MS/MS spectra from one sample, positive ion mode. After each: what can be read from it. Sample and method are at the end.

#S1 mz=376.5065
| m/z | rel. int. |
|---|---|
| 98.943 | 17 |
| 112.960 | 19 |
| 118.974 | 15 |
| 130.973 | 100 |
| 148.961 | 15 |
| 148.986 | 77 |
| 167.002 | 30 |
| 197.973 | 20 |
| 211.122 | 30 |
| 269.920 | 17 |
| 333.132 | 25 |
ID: Reads as inorganic or metal-containing ion. This scan alone may not settle the call. Estimated probability 0.77. Eluted at 1.3 min.

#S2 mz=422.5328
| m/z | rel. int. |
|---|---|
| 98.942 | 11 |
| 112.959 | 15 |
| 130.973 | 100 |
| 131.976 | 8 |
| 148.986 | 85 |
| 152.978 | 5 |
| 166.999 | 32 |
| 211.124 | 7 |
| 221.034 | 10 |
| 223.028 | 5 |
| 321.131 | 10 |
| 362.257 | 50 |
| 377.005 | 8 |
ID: Reads as inorganic or metal-containing ion. Estimated probability 0.80. Eluted at 5.3 min.

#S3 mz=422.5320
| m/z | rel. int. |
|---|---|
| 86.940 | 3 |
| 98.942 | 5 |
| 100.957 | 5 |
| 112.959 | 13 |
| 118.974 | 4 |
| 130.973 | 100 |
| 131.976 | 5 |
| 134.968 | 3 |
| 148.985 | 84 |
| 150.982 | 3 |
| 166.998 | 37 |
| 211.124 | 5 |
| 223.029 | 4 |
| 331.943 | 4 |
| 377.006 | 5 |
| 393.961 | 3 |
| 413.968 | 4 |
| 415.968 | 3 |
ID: Reads as inorganic or metal-containing ion. Estimated probability 0.80. Eluted at 3.4 min.

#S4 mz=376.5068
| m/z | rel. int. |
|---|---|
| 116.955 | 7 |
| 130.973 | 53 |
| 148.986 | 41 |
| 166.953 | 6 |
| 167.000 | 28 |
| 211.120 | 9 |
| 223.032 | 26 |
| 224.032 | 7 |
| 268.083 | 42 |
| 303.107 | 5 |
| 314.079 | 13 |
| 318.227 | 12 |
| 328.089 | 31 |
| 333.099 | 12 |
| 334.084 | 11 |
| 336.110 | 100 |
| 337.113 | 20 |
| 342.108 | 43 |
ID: Reads as inorganic or metal-containing ion. This scan alone may not settle the call. Estimated probability 0.75. Eluted at 4.5 min.

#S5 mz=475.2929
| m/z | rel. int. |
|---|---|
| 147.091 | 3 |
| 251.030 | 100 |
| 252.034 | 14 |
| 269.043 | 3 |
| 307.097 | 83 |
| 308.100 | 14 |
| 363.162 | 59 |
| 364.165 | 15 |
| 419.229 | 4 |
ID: Best ion formula, uncertain: C26H35N8O+. This ion alone may not settle the call. Some main peaks are unassigned, so the spectrum may be mixed. Eluted at 5.7 min.

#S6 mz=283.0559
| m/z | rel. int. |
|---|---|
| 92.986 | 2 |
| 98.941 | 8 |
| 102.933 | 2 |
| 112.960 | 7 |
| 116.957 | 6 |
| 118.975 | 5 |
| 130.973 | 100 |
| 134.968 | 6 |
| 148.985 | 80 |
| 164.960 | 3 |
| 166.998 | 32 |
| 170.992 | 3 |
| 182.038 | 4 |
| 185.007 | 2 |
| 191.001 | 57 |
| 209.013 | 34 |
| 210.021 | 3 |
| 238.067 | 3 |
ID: Reads as inorganic or metal-containing ion. Estimated probability 0.80. Eluted at 1.7 min.

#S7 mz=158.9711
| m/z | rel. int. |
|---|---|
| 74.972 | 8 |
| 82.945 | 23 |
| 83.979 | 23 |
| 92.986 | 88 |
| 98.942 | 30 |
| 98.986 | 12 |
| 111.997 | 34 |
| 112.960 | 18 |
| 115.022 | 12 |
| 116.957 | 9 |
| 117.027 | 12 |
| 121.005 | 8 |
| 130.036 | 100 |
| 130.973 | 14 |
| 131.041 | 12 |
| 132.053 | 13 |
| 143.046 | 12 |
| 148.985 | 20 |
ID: Reads as inorganic or metal-containing ion. Estimated probability 0.80. Eluted at 2.1 min.

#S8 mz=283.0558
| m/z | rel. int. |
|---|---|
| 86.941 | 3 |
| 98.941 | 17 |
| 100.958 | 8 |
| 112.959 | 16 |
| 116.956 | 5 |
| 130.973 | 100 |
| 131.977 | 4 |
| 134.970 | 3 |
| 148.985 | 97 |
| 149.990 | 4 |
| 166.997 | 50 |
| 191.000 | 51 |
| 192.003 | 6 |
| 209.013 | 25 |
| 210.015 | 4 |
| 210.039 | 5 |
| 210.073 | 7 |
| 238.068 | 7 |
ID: Reads as inorganic or metal-containing ion. Estimated probability 0.80. Eluted at 2.1 min.

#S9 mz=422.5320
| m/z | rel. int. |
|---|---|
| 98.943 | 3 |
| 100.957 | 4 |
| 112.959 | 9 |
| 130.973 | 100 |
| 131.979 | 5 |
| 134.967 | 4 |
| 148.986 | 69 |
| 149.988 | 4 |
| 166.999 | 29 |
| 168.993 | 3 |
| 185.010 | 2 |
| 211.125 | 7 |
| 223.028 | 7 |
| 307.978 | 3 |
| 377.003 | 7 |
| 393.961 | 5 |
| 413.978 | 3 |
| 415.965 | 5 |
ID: Reads as inorganic or metal-containing ion. Estimated probability 0.80. Eluted at 4.7 min.

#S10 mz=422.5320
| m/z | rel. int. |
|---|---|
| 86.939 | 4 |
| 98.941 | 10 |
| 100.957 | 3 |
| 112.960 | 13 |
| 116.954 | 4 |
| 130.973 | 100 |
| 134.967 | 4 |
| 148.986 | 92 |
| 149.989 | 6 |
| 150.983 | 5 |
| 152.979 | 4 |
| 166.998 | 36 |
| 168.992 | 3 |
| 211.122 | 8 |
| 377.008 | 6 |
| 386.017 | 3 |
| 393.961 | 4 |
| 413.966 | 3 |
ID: Reads as inorganic or metal-containing ion. Estimated probability 0.80. Eluted at 1.3 min.

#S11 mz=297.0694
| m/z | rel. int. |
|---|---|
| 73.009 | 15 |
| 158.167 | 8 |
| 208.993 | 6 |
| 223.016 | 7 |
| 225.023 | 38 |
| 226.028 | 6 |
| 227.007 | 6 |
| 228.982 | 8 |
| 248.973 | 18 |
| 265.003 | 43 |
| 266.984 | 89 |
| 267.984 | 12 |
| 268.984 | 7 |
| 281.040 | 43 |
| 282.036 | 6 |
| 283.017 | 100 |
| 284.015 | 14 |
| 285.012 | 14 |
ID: Reads as metal adduct ion. Estimated probability 0.70. Eluted at 5.3 min.

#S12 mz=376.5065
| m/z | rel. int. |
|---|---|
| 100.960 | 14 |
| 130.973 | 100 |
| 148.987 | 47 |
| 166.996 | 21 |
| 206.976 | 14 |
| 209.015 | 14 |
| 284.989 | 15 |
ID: Reads as inorganic or metal-containing ion. Estimated probability 0.80. Eluted at 1.9 min.

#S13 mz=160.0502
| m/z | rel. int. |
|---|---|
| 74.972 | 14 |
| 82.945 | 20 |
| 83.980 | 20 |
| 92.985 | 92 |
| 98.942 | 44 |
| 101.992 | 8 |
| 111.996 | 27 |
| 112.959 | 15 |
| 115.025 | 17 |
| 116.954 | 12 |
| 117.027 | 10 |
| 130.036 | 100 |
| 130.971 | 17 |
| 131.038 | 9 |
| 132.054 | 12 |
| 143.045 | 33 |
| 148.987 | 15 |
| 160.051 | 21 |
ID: Precursor loses CO to 132.054. Formula: undetermined. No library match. Eluted at 2.0 min.

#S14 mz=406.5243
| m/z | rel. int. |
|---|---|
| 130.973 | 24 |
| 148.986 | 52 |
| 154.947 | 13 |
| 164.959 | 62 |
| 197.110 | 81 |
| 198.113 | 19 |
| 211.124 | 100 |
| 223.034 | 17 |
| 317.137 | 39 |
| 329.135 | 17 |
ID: Reads as inorganic or metal-containing ion. This scan alone may not settle the call. Estimated probability 0.78. Eluted at 2.4 min.

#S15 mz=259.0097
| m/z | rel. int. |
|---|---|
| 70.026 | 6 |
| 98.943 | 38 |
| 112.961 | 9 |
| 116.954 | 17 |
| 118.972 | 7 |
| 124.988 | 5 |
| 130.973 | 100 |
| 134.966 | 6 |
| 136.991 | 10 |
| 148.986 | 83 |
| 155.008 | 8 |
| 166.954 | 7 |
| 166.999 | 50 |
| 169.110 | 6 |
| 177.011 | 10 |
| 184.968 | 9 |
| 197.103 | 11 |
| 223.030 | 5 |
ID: Reads as inorganic or metal-containing ion. Estimated probability 0.80. Eluted at 3.5 min.

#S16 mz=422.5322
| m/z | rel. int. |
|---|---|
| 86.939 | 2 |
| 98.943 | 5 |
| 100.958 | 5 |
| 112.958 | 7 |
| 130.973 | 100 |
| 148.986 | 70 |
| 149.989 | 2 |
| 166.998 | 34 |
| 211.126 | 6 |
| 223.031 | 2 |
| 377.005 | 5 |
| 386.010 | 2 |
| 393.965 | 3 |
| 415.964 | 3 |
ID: Reads as inorganic or metal-containing ion. Estimated probability 0.80. Eluted at 4.1 min.

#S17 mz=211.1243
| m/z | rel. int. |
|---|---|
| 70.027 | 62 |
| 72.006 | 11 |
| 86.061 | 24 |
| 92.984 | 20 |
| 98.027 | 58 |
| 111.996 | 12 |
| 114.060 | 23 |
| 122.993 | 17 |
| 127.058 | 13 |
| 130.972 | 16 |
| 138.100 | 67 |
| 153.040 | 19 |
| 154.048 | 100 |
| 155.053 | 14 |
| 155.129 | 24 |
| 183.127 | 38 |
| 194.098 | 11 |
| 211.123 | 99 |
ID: Precursor loses NH3 to 194.098. Formula: undetermined. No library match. Eluted at 3.4 min.

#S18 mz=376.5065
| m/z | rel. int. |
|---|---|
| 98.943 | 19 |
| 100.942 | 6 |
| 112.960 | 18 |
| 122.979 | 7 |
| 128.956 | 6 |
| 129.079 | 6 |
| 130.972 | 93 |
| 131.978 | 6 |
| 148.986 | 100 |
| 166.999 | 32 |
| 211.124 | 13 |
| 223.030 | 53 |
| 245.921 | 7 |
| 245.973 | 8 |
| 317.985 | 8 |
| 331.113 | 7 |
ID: Reads as inorganic or metal-containing ion. This scan alone may not settle the call. Estimated probability 0.78. Eluted at 3.9 min.

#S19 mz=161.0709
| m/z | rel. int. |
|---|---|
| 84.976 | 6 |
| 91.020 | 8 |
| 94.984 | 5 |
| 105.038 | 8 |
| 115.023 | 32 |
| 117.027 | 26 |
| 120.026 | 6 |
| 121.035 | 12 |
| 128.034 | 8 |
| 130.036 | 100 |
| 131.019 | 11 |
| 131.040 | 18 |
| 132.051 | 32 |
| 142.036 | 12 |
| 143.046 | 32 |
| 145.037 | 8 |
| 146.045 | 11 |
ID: Formula: undetermined. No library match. Eluted at 5.2 min.

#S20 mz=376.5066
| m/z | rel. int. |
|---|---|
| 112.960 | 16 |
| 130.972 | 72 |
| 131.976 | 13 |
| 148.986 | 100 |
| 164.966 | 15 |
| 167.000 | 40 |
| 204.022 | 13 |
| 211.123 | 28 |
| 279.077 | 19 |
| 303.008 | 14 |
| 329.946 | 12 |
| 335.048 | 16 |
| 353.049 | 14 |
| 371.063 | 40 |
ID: Reads as inorganic or metal-containing ion. This scan alone may not settle the call. Estimated probability 0.78. Eluted at 2.7 min.

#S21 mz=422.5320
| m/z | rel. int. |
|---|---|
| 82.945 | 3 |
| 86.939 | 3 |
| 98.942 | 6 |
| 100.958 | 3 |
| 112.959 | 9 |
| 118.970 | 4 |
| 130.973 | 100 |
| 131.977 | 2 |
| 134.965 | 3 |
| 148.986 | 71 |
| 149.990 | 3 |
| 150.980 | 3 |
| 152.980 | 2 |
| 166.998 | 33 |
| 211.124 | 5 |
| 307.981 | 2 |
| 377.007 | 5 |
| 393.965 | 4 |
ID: Reads as inorganic or metal-containing ion. Estimated probability 0.80. Eluted at 2.7 min.

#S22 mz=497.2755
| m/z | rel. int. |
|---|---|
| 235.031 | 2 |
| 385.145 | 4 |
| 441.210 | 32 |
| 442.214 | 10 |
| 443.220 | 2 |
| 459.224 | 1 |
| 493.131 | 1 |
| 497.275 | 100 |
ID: Best ion formula, uncertain: C26H34N8NaO+. This scan alone may not settle the call. Eluted at 5.7 min.

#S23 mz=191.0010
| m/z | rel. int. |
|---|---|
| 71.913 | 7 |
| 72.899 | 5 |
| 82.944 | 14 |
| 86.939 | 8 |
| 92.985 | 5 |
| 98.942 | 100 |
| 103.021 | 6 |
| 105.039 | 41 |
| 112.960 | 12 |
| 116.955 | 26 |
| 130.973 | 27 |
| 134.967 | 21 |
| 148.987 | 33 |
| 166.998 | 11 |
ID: Reads as inorganic or metal-containing ion. Estimated probability 0.80. Eluted at 1.5 min.

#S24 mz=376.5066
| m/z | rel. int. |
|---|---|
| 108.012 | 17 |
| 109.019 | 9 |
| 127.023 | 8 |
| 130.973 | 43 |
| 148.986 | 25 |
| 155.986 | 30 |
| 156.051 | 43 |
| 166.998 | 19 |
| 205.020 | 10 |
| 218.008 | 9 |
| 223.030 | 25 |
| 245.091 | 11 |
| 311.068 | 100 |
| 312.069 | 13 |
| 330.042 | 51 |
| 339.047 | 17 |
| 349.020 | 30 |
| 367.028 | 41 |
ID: Reads as inorganic or metal-containing ion. This scan alone may not settle the call. Estimated probability 0.76. Eluted at 3.4 min.

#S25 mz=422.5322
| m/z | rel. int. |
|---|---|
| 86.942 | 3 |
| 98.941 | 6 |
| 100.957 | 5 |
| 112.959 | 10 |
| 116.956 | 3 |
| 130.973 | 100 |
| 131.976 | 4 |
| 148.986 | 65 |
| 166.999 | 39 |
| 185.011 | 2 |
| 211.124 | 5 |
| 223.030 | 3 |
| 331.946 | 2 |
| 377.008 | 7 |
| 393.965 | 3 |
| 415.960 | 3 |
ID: Reads as inorganic or metal-containing ion. Estimated probability 0.80. Eluted at 1.9 min.

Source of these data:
Acquired on: impact HD
Run type: pooled QC
Title: Human Skin Microbiome Isolates
MassIVE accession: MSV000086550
